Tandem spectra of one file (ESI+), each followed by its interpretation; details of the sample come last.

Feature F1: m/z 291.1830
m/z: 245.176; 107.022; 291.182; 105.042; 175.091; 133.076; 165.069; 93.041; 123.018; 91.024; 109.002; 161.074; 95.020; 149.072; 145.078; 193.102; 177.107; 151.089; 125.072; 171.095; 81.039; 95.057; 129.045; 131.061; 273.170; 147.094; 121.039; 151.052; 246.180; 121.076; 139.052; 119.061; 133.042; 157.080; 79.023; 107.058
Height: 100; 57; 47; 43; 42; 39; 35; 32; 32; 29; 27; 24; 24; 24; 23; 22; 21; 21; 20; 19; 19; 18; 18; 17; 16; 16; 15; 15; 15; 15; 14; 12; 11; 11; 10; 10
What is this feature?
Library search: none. No confident formula. Small ions: 133.076 C8H9N2+, 129.045 C8H5N2+, 125.072 C6H9N2O+, 123.018 C5H3N2O2+, 121.076 C7H9N2+. Observed at 4.6 min.

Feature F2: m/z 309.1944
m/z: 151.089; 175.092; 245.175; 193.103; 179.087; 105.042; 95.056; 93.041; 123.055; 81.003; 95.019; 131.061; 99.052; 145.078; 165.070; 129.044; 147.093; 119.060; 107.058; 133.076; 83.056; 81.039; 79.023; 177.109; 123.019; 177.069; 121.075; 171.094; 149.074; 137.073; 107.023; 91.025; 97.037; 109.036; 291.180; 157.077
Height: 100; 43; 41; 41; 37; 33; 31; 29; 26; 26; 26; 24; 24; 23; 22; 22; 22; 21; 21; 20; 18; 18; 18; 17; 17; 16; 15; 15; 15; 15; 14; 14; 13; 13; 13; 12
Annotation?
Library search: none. No confident formula. Small ions: 133.076 C8H9N2+, 121.075 C7H9N2+, 119.060 C7H7N2+. Observed at 4.6 min.

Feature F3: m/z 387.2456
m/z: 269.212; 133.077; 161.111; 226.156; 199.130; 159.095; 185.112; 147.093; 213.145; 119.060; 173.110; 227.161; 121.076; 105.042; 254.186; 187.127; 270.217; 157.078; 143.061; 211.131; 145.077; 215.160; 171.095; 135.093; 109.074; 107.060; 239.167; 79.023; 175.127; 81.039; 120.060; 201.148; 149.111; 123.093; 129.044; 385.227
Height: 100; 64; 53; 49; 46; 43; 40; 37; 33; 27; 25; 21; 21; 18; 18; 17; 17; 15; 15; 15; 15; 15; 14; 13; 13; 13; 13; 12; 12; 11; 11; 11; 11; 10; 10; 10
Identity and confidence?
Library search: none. No confident formula. Small ions: 121.076 C7H9N2+, 119.060 C7H7N2+, 107.060 C6H7N2+. Observed at 4.6 min.

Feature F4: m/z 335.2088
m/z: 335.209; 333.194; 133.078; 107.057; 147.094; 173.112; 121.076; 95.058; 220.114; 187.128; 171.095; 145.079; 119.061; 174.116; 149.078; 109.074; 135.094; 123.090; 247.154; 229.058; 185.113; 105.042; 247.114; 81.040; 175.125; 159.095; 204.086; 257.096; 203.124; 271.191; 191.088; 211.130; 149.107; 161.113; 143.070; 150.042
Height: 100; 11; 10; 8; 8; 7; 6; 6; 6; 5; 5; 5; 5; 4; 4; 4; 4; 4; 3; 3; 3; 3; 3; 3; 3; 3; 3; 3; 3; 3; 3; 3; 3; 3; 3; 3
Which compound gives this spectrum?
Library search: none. No confident formula. Small ions: 149.107 C9H13N2+, 121.076 C7H9N2+. Observed at 4.7 min.

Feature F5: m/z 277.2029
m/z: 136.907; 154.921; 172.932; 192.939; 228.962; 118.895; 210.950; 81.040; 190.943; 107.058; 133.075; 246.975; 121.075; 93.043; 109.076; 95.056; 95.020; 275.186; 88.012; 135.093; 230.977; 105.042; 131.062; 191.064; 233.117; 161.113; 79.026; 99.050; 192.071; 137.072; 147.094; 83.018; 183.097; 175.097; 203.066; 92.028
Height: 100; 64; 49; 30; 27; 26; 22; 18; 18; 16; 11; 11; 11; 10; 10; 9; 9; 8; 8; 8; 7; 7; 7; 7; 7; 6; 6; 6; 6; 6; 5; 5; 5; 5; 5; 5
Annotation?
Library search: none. No confident formula. Small ions: 133.075 C8H9N2+, 109.076 C6H9N2+. Observed at 4.7 min.

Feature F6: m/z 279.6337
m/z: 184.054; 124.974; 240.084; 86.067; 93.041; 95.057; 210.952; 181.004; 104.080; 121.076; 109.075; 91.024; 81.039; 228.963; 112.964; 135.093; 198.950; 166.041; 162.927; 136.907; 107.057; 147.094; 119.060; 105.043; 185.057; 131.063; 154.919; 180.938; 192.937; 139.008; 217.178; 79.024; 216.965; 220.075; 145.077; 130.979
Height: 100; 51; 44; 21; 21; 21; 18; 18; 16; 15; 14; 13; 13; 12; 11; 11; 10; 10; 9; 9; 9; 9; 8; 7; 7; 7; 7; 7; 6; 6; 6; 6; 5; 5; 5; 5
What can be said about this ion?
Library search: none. No confident formula. Observed at 4.8 min.

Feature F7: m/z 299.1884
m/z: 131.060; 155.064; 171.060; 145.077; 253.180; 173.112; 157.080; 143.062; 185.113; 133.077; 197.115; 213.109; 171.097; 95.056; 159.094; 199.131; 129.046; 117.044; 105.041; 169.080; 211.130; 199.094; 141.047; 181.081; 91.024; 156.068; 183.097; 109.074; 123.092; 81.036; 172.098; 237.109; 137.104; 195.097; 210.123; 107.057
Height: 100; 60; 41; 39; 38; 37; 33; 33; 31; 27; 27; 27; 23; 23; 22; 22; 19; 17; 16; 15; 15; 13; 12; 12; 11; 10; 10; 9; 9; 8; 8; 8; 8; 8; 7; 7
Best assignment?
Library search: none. No confident formula. Small ions: 131.060 C8H7N2+, 123.092 C7H11N2+. Observed at 4.8 min.

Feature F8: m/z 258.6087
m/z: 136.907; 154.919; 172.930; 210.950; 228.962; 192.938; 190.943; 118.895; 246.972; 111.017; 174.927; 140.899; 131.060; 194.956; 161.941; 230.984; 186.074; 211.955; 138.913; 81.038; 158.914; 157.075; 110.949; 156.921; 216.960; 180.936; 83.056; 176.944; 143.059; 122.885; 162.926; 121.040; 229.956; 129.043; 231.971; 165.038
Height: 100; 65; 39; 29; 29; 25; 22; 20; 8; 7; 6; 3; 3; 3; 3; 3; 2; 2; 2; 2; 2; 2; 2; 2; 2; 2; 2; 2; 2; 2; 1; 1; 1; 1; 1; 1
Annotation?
Likely inorganic or metal-containing ion. Observed at 4.8 min.

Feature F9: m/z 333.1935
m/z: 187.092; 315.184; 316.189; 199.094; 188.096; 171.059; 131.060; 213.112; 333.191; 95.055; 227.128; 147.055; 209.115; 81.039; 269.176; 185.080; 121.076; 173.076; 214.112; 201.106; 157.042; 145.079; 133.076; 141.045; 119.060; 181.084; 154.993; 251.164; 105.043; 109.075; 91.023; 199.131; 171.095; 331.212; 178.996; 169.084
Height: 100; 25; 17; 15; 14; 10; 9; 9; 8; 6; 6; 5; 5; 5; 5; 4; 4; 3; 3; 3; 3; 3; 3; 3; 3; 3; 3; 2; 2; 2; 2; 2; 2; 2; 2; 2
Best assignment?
Tentative composition C17H25N4O3+. A better scan would help confirm this. Some main peaks are unassigned, so the spectrum may be mixed. Observed at 4.9 min.

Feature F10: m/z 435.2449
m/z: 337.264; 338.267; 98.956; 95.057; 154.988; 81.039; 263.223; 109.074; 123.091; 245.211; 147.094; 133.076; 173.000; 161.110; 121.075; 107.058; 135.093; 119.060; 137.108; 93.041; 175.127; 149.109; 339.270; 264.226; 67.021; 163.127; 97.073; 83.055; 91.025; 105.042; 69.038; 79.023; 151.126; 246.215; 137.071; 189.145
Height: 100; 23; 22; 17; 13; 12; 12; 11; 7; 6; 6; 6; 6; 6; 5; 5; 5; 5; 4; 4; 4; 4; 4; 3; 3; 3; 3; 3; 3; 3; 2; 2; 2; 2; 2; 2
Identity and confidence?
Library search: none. No confident formula. Small ions: 133.076 C8H9N2+, 123.091 C7H11N2+. Observed at 5.0 min.

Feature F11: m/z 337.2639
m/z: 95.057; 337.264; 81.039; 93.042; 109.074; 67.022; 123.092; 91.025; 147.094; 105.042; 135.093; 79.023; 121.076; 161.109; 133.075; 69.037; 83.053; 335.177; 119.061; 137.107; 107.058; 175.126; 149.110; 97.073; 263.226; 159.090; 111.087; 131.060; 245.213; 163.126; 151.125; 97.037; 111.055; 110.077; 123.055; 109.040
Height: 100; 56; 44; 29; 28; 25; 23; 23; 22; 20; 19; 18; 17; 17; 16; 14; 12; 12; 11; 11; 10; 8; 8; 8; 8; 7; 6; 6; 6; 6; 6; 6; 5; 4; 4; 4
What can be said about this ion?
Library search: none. No confident formula. Small ions: 137.107 C8H13N2+, 131.060 C8H7N2+, 123.092 C7H11N2+, 121.076 C7H9N2+, 111.055 C5H7N2O+. Observed at 5.0 min.

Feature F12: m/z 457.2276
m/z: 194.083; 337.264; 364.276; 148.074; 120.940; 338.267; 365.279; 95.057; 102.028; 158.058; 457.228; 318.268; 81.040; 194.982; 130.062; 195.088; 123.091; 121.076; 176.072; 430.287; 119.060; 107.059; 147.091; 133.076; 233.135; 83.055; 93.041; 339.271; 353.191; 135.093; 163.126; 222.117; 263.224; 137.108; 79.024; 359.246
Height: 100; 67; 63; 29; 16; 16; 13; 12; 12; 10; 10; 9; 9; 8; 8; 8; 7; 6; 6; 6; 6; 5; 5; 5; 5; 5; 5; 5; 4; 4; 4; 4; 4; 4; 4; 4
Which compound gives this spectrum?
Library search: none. No confident formula. Small ions: 147.091 C9H11N2+, 133.076 C8H9N2+, 121.076 C7H9N2+, 119.060 C7H7N2+. Observed at 5.0 min.

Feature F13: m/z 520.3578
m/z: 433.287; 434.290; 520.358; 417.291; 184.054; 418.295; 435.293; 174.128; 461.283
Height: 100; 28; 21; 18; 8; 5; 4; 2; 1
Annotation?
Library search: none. Formula candidates: C29H50N3O3S+, score 0.14. Observed at 5.0 min.

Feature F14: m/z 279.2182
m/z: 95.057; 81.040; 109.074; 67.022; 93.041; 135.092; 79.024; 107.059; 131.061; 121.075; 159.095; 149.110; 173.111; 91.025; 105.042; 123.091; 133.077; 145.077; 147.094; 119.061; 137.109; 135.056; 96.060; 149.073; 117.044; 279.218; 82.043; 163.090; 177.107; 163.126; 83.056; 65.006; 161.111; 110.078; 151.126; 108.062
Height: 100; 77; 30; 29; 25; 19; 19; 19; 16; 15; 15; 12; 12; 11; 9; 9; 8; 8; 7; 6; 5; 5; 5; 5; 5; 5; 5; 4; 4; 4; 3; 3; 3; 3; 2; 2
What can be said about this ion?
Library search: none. No confident formula. Small ions: 123.091 C7H11N2+, 119.061 C7H7N2+. Observed at 5.0 min.

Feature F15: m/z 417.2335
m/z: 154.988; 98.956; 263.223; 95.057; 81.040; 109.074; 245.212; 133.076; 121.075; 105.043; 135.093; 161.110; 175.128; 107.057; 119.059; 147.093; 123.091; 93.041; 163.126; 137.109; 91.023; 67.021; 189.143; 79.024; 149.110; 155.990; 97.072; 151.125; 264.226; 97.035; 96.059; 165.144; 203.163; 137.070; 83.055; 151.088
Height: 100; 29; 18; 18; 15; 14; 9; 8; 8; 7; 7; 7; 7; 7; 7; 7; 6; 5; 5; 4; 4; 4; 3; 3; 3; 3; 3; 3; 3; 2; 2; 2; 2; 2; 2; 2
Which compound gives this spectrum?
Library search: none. No confident formula. Small ions: 133.076 C8H9N2+, 123.091 C7H11N2+, 121.075 C7H9N2+. Observed at 5.1 min.

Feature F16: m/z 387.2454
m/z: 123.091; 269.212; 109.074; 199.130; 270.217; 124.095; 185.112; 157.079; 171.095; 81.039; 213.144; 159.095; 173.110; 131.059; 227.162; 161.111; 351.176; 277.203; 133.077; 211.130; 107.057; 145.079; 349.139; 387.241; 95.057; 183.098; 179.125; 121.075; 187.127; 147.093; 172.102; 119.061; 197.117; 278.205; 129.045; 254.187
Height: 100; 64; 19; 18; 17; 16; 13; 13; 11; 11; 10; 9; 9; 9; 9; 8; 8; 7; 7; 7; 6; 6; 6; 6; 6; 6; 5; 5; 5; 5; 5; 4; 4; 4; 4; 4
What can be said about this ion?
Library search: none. No confident formula. Small ions: 123.091 C7H11N2+, 121.075 C7H9N2+. Observed at 5.1 min.

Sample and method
Source: Cortinarius anomalus
Instrument: impact HD
Extract: methanol
Material: mushroom fruiting body tissue
Setting: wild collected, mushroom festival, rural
Dataset: Mount Pisgah Mushrooms 2019 Samples
Tags: Mushrooms, Mount Pisgah
Accession: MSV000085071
